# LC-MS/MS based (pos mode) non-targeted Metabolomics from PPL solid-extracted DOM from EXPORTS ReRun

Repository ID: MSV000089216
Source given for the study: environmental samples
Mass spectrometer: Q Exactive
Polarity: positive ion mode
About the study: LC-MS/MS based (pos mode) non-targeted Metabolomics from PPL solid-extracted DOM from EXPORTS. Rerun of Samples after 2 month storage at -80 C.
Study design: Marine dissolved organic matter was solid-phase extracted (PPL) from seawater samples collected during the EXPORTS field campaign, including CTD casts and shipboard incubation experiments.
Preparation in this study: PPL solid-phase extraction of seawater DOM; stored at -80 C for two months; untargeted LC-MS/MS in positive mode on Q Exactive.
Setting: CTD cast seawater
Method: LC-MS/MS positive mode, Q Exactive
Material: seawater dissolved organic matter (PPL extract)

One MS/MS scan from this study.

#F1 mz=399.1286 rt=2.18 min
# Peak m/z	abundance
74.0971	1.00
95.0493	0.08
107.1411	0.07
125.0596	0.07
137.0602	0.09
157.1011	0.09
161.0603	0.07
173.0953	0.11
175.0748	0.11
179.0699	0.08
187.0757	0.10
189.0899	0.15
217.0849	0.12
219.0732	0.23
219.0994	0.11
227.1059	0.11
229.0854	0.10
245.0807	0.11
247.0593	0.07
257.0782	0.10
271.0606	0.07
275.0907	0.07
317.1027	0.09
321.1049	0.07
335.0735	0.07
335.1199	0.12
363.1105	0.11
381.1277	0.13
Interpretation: Low-mass fragments fit 137.0602 C8H9O2+, 125.0596 C7H9O2+, 95.0493 C6H7O+, 74.0971 C4H12N+. No formula scored well. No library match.
